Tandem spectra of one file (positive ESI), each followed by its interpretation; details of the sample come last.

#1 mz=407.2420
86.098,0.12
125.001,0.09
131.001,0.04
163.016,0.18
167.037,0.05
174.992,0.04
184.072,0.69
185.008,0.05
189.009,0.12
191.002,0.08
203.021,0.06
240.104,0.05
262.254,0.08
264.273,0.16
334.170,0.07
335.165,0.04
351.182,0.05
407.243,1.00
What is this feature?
Fragments with one fitting formula: 86.098 C5H12N+. No formula scored well. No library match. Retention time: 7.7 min.

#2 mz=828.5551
109.099,0.05
133.086,0.06
143.109,0.11
146.982,0.50 "C2H5NaO4P+"
147.985,0.05
184.073,1.00
185.074,0.09
502.331,0.05
513.237,0.07 "C27H39NaO6P+"
623.505,0.21
624.520,0.06
645.488,0.80
646.491,0.36
647.496,0.16
769.479,0.56 "C43H71NaO8P+"
770.478,0.23 "C42H70NNaO8P+"
771.491,0.13 "C43H73NaO8P+"
828.553,0.46 "precursor"
Annotation?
Best ion formula, uncertain: C46H80NNaO8P+. Retention time: 7.5 min.

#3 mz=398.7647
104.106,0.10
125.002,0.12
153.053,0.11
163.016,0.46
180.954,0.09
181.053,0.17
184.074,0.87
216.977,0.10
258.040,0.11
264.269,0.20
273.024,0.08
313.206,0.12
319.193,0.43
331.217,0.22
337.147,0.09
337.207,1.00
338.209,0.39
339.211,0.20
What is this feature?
Fragments with one fitting formula: 104.106 C5H14NO+. No formula scored well. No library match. Retention time: 7.7 min.

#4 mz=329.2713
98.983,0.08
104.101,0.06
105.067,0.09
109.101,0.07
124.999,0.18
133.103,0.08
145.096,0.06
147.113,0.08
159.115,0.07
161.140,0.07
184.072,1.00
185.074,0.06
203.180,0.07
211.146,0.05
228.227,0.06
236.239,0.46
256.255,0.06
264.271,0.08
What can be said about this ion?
Fragments with one fitting formula: 109.101 C8H13+. No formula scored well. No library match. Retention time: 7.9 min.

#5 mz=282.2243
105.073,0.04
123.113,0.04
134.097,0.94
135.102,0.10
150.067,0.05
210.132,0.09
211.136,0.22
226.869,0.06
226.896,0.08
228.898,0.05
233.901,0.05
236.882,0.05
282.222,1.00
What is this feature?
Fragments with one fitting formula: 134.097 C9H12N+. Ranked ion formulas (unconfirmed): C17H32NS+ 0.20. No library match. Retention time: 8.1 min.

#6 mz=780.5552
146.982,0.59 "C2H5NaO4P+"
184.073,1.00
575.507,0.18
576.510,0.08
597.487,0.44
598.492,0.16
599.496,0.03
721.482,0.25 "C39H71NaO8P+"
722.484,0.12
723.488,0.03
780.553,0.30 "precursor"
What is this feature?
Best ion formula, uncertain: C42H80NNaO8P+. Retention time: 7.5 min.

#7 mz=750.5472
103.075,0.04
129.053,0.04
129.090,0.04
133.086,0.06
133.103,0.04
146.987,0.04
147.105,0.06
184.073,1.00
185.080,0.11 "C9H13O4+"
186.072,0.04
187.135,0.05
191.127,0.06 "C9H19O4+"
203.178,0.04
361.274,0.20 "C23H37O3+"
362.279,0.05
389.309,0.07
390.276,0.08
417.272,0.04
Annotation?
Ion formula C43H77NO7P+; adduct and structure open. This scan alone may not settle the call. Retention time: 7.7 min.

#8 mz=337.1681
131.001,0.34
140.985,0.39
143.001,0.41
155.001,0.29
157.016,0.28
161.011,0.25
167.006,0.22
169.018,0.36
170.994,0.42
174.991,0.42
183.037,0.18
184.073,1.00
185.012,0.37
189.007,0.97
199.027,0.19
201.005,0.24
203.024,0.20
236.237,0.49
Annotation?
Likely metal adduct ion. This scan alone may not settle the call. Retention time: 7.9 min.

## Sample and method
Organism: Homo sapiens
MS platform: maXis
Material: plasma
Title: S aureus infection biomarkers
